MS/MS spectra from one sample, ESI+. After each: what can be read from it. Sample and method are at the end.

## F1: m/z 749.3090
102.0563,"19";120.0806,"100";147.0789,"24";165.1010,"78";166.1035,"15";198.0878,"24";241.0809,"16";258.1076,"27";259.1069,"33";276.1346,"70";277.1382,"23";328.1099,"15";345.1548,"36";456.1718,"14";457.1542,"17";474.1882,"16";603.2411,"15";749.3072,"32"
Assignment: Tentative composition C32H45N8O13+. Observed at 1.2 min.
Possible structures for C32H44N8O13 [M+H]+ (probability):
C=C(NC(=O)C(CCC(N)=O)NC(=O)C(N)Cc1ccccc1)C(=O)NC(CCC(=O)O)C(=O)NC(CCC(=O)O)C(=O)NC(CCC(N)=O)C(=O)O (in silico): 0.12
not listed: 0.88
Fragment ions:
749.3072 precursor
276.1346 C14H18N3O3+
258.1076 C10H16N3O5+
198.0878 C8H12N3O3+
120.0806 C8H10N+
102.0563 C4H8NO2+

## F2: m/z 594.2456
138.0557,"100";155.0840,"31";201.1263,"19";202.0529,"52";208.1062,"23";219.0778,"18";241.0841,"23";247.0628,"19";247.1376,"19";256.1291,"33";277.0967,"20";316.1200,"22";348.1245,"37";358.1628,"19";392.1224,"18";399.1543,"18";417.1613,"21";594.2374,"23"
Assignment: C23H40N5O11S+; most likely C23H39N5O11S as [M+H]+. No structure assigned. This scan alone may not settle the call. Observed at 1.6 min.
Fragment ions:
594.2374 precursor
256.1291 C11H18N3O4+
247.1376 C12H23O3S+
219.0778 C11H11N2O3+
202.0529 C8H12NO3S+
138.0557 C7H8NO2+

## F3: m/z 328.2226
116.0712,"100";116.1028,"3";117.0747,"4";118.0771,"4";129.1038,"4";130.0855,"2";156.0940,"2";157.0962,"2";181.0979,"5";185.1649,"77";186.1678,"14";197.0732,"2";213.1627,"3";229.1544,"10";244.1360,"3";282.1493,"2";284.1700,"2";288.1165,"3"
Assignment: [M+H]+ of C16H29N3O4; a weak lead is Ile-Val-Pro, CCC(C)C(N)C(=O)NC(C(=O)N1CCCC1C(=O)O)C(C)C or something close to it. Observed at 2.1 min.
Possible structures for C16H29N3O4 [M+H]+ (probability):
Val-Leu-Pro, CC(C)CC(NC(=O)C(N)C(C)C)C(=O)N1CCCC1C(=O)O: 0.11
Val-Ile-Pro, CCC(C)C(NC(=O)C(N)C(C)C)C(=O)N1CCCC1C(=O)O: 0.10
Ile-Val-Pro, CCC(C)C(N)C(=O)NC(C(=O)N1CCCC1C(=O)O)C(C)C: 0.05
not listed: 0.74
Fragment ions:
229.1544 C11H21N2O3+ loss of C5H9NO
185.1649 C10H21N2O+ loss of C6H9NO3
181.0979 C9H13N2O2+ loss of C7H17NO2
116.0712 C5H10NO2+

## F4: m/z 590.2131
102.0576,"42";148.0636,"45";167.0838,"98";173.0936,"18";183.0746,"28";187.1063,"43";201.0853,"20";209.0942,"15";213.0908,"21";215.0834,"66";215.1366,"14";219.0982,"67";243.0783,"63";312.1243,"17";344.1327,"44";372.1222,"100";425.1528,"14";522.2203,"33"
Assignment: C23H36N5O11S+; most likely C23H35N5O11S as [M+H]+. No structure assigned. This scan alone may not settle the call. Observed at 1.9 min.
Possible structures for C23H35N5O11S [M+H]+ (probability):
CSCCC(NC(=O)C1CCC(=O)N1)C(=O)NC(CCC(=O)O)C(=O)NC(C)C(=O)NC(CCC(=O)O)C(=O)O (in silico): 0.21
not listed: 0.79
Fragment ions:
219.0982 C8H15N2O5+
173.0936 C7H13N2O3+

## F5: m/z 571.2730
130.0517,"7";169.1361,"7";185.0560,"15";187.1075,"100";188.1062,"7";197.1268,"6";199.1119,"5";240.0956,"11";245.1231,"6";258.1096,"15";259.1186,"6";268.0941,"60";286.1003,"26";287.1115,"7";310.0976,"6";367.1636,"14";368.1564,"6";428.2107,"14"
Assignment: C24H39N6O10+; most likely C24H38N6O10 as [M+H]+. No structure assigned. This scan alone may not settle the call. Observed at 1.8 min.
Fragment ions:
286.1003 C6H16N5O8+
268.0941 C11H14N3O5+
258.1096 C10H16N3O5+
245.1231 C9H17N4O4+
199.1119 C14H15O+
188.1062 C12H14NO+
187.1075 C8H15N2O3+

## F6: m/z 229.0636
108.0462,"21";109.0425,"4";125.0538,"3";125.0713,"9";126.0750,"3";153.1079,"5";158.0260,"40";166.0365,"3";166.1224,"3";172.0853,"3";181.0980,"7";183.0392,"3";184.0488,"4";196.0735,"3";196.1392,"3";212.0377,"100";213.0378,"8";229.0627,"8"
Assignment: C9H13N2O3S+; most likely C9H12N2O3S as [M+H]+. No structure assigned. Observed at 1.9 min.
Fragment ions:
229.0627 precursor
212.0377 C9H10NO3S+ loss of NH3
181.0980 C9H13N2O2+ loss of OS
158.0260 C6H8NO2S+ loss of C3H5NO
125.0713 C6H9N2O+ loss of C3H4O2S
109.0425 C2H9N2OS+ loss of C7H4O2

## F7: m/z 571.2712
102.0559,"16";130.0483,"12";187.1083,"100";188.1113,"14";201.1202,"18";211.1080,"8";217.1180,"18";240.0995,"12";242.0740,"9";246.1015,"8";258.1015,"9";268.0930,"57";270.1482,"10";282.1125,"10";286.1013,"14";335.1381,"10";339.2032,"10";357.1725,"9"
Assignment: Fragments with one fitting formula: 102.0559 C4H8NO2+. No formula scored well. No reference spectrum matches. Observed at 1.3 min.

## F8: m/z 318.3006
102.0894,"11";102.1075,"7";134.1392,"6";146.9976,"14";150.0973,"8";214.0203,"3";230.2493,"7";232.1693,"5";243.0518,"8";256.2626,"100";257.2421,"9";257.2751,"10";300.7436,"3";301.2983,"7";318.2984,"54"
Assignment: C18H40NO3+; most likely C18H39NO3 as [M+H]+. No structure assigned. Observed at 5.0 min.
Fragment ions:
318.2984 precursor
256.2626 C16H34NO+ loss of C2H6O2
230.2493 C14H32NO+ loss of C4H8O2

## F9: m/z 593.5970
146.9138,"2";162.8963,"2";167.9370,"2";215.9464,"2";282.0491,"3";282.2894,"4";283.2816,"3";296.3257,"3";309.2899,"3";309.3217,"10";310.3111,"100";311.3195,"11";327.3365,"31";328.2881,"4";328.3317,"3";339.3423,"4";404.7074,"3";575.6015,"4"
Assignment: C38H77N2O2+; most likely C38H76N2O2 as [M+H]+. No structure assigned. This scan alone may not settle the call. Observed at 9.6 min.
Possible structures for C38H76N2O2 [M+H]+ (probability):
CCCCCCCCCCCCCCCCCC(=O)NCCNC(=O)CCCCCCCCCCCCCCCCC: 0.27
CC(C)CCCCCCCCCCCCCCC(=O)NCCNC(=O)CCCCCCCCCCCCCCC(C)C: 0.06
not listed: 0.67
Fragment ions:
327.3365 C20H43N2O+
310.3111 C20H40NO+

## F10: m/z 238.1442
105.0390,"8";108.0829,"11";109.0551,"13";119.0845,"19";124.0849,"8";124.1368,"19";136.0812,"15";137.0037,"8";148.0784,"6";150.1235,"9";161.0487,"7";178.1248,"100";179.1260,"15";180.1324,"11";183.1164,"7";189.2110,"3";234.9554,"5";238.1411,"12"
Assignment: Tentative composition C13H20NO3+. Much of the strong signal is not assigned to this ion. Observed at 4.6 min.

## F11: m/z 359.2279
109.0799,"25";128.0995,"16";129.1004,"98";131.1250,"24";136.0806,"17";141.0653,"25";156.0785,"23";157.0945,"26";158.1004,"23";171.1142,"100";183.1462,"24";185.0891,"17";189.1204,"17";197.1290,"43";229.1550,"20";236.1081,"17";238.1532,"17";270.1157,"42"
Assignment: No formula scored well. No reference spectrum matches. Observed at 1.8 min.

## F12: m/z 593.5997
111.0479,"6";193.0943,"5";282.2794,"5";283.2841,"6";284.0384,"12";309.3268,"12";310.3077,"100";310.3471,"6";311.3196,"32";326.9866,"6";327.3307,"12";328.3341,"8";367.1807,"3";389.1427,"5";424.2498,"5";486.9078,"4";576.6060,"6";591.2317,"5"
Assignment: Tentative composition C38H77N2O2+. This scan alone may not settle the call. Observed at 9.5 min.

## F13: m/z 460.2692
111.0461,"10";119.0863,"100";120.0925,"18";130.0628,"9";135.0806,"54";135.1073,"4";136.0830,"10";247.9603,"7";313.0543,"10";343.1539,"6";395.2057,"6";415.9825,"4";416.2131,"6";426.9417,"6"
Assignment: Tentative composition C26H38NO6+. This scan alone may not settle the call. Observed at 5.4 min.
Fragment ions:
343.1539 C20H23O5+ loss of C6H15NO
135.0806 C9H11O+
119.0863 C9H11+

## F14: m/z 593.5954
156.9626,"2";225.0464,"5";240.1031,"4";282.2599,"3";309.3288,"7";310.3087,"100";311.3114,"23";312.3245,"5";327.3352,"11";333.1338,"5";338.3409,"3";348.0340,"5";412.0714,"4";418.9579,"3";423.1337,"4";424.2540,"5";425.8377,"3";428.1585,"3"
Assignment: C38H77N2O2+; most likely C38H76N2O2 as [M+H]+. No structure assigned. This scan alone may not settle the call. Observed at 9.6 min.
Possible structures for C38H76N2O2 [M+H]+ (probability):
CCCCCCCCCCCCCCCCCC(=O)NCCNC(=O)CCCCCCCCCCCCCCCCC: 0.35
CC(C)CCCCCCCCCCCCCCC(=O)NCCNC(=O)CCCCCCCCCCCCCCC(C)C: 0.04
not listed: 0.61
Fragment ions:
327.3352 C20H43N2O+
312.3245 C20H42NO+
310.3087 C20H40NO+
309.3288 C20H41N2+

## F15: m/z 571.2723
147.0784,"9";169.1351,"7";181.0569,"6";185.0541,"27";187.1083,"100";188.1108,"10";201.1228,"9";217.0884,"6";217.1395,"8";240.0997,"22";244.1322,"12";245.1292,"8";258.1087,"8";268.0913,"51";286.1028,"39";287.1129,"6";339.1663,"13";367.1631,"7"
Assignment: C24H39N6O10+; most likely C24H38N6O10 as [M+H]+. No structure assigned. Observed at 1.8 min.
Fragment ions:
286.1028 C11H16N3O6+
258.1087 C10H16N3O5+
245.1292 C14H17N2O2+
217.1395 C7H17N6O2+
201.1228 C9H17N2O3+
187.1083 C8H15N2O3+
169.1351 C9H17N2O+

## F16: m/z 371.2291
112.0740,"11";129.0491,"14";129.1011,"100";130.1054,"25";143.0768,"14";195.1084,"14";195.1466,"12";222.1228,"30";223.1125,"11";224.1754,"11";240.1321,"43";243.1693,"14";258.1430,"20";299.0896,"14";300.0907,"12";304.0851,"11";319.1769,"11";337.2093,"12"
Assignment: The ion is C17H31N4O5+. This scan alone may not settle the call. Observed at 1.6 min.
Fragment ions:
319.1769 C16H23N4O3+ loss of CH8O2
258.1430 C11H20N3O4+ loss of C6H11NO
243.1693 C12H23N2O3+ loss of C5H8N2O2
224.1754 C12H22N3O+ loss of C5H9NO4
222.1228 C11H16N3O2+ loss of C6H15NO3
195.1466 C6H19N4O3+ loss of C11H12O2
195.1084 C5H15N4O4+ loss of C12H16O
129.1011 C6H13N2O+

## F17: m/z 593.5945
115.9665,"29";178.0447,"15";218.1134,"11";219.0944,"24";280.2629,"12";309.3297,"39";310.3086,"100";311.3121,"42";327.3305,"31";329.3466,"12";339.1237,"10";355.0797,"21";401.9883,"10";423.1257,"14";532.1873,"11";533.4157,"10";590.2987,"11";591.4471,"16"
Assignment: [M+H]+ of C38H76N2O2; a weak lead is CCCCCCCCCCCCCCCCCC(=O)NCCNC(=O)CCCCCCCCCCCCCCCCC or something close to it. Much of the strong signal is not assigned to this ion. Observed at 9.4 min.

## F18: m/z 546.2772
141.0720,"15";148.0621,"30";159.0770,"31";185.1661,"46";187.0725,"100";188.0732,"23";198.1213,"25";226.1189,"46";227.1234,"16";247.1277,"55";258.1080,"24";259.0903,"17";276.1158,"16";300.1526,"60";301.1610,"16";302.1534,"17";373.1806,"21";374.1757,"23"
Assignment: Tentative composition C23H40N5O10+. Observed at 2.0 min.
Fragment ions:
374.1757 C12H28N3O10+ loss of C11H12N2
373.1806 C13H29N2O10+ loss of C10H11N3
301.1610 C10H25N2O8+
300.1526 C8H22N5O7+
276.1158 C5H18N5O8+
258.1080 C10H16N3O5+
226.1189 C10H16N3O3+
187.0725 C7H11N2O4+
185.1661 C10H21N2O+
159.0770 C6H11N2O3+
148.0621 C6H6N5+

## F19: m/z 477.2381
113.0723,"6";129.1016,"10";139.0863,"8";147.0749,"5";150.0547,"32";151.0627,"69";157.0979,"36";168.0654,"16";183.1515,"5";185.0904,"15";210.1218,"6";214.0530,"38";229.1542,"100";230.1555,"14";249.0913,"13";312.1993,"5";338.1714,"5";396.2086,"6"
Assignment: C20H37N4O7S+; most likely C20H36N4O7S as [M+H]+. No structure assigned. Observed at 1.8 min.
Possible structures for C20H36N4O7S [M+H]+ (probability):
CCC(C)C(NC(=O)C1CCCN1C(=O)C(CCS(C)=O)NC(=O)C(N)C(C)O)C(=O)O (in silico): 0.08
CC(C)CC(NC(=O)C1CCCN1C(=O)C(CCS(C)=O)NC(=O)C(N)C(C)O)C(=O)O (in silico): 0.03
not listed: 0.89
Fragment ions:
338.1714 C16H24N3O5+ loss of C4H13NO2S
229.1542 C11H21N2O3+
214.0530 C9H12NO3S+
168.0654 C8H10NO3+
157.0979 C7H13N2O2+
150.0547 C8H8NO2+
139.0863 C7H11N2O+
129.1016 C6H13N2O+
113.0723 C5H9N2O+

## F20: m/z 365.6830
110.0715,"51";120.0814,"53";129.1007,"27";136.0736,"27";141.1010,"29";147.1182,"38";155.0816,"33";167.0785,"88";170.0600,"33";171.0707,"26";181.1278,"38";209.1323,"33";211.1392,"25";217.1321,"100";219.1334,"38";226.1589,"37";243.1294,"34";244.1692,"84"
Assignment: Fragments with one fitting formula: 147.1182 C11H15+, 120.0814 C8H10N+. No formula scored well. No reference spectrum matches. Observed at 2.9 min.

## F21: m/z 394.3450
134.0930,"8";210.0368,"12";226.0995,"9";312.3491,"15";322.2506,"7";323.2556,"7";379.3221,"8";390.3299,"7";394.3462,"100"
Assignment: The ion is C28H44N+. This scan alone may not settle the call. Observed at 9.1 min.

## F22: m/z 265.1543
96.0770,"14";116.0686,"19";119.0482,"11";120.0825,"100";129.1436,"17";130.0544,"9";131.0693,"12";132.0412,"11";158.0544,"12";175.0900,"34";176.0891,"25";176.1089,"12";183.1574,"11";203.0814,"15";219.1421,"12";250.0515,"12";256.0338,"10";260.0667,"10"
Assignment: C14H21N2O3+; most likely C14H20N2O3 as [M+H]+. No structure assigned. Much of the strong signal is not assigned to this ion. Observed at 1.9 min.

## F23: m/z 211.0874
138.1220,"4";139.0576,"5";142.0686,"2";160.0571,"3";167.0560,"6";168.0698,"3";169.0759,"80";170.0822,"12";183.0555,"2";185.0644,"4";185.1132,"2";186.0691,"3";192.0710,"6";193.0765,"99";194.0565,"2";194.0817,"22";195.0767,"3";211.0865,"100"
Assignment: Likely 1-acetyl beta carboline, CC(=O)c1nccc2c1[nH]c1ccccc12 (C13H10N2O, [M+H]+). This scan alone may not settle the call. Observed at 4.5 min.
Possible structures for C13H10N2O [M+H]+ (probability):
1-acetyl beta carboline, CC(=O)c1nccc2c1[nH]c1ccccc12: 0.88
not listed: 0.12
Fragment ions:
211.0865 precursor
193.0765 C13H9N2+ loss of H2O
169.0759 C11H9N2+ loss of C2H2O

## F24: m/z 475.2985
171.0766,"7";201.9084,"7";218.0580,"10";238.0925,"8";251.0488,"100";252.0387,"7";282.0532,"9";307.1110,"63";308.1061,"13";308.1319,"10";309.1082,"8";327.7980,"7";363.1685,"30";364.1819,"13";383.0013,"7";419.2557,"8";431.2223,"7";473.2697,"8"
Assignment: The ion is C28H44O4P+. This scan alone may not settle the call. Observed at 7.2 min.

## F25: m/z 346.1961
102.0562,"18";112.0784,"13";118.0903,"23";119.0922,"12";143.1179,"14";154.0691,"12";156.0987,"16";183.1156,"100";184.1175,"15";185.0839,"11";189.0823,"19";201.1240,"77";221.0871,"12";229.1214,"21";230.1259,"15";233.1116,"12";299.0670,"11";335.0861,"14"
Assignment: Tentative composition C15H28N3O6+. Observed at 1.4 min.
Possible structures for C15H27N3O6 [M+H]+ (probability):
Leu-Asp-Val, CC(C)CC(N)C(=O)NC(CC(=O)O)C(=O)NC(C(=O)O)C(C)C: 0.09
Glu-Val-Val, CC(C)C(NC(=O)C(NC(=O)C(N)CCC(=O)O)C(C)C)C(=O)O: 0.06
Asp-Ile-Val, CCC(C)C(NC(=O)C(N)CC(=O)O)C(=O)NC(C(=O)O)C(C)C: 0.04
not listed: 0.81
Fragment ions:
233.1116 C9H17N2O5+ loss of C6H11NO
201.1240 C9H17N2O3+ loss of C6H11NO3
183.1156 C14H15+ loss of CH13N3O6
143.1179 C7H15N2O+
102.0562 C4H8NO2+

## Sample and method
Instrument: maXis
Run type: medium control
Method: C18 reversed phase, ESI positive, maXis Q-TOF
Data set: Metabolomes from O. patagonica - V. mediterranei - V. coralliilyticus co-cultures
Keywords: Coral, vibrio, Coral bleaching
